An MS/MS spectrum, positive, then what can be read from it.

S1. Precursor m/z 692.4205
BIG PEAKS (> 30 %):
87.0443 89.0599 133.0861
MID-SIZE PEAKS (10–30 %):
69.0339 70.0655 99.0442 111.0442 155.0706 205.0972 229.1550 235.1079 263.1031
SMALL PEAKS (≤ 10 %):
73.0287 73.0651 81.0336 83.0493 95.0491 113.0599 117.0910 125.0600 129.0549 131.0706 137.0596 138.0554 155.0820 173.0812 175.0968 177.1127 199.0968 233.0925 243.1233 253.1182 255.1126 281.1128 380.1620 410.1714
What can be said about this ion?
By mass alone: 155.0706 C8H11O3+, 133.0861 C6H13O3+, 131.0706 C6H11O3+, 125.0600 C7H9O2+, 111.0442 C6H7O2+, 99.0442 C5H7O2+, 89.0599 C4H9O2+, 87.0443 C4H7O2+, 83.0493 C5H7O+, 70.0655 C4H8N+, 69.0339 C4H5O+. No confident formula. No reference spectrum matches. tR 5.4 min.

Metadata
Organism or sample type: Lactobacillus delbrueckii subsp. bulgaricus
MS platform: Q Exactive
Study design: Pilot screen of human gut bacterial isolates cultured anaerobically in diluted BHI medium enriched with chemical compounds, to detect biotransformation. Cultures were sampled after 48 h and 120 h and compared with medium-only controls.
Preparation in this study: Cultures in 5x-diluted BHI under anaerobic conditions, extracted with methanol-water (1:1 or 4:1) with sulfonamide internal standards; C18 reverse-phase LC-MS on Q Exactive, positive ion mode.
Setting: anaerobic culture
Time: 120 h
Extract: methanol-water (1:1)
Medium: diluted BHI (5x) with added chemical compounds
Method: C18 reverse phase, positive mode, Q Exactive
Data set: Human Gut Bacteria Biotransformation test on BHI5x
